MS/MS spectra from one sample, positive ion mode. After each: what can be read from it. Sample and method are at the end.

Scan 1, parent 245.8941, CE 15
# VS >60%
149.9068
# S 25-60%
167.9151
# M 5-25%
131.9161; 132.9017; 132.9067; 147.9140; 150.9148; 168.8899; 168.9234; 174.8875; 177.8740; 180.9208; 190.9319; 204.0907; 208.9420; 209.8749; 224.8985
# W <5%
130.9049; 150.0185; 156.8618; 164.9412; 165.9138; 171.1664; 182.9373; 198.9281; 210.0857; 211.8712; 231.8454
Likely inorganic or metal-containing ion. (p = 0.80). Retention 14.9 min.

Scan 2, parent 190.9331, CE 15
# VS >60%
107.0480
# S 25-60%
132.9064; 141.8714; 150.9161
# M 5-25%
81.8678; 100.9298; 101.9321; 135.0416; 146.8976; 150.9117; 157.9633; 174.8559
Likely inorganic or metal-containing ion. This scan alone may not settle the call. (p = 0.78). Retention 15.0 min.

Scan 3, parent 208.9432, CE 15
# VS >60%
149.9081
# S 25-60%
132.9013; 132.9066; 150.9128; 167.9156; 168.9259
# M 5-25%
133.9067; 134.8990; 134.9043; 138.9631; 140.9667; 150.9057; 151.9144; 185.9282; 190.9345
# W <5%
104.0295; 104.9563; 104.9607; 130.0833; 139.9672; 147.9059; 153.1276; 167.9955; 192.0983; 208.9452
Likely inorganic or metal-containing ion. (p = 0.80). Retention 15.0 min.

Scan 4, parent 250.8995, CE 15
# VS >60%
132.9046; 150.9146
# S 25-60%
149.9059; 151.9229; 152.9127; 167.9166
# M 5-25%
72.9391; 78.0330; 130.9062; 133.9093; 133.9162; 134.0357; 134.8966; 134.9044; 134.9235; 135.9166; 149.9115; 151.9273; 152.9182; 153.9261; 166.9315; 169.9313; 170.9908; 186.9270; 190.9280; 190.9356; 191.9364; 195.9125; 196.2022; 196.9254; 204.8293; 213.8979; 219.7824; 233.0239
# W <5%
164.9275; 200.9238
Likely inorganic or metal-containing ion. This scan alone may not settle the call. (p = 0.78). Retention 15.0 min.

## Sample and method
MS platform: Waters SYNAPT G2-S
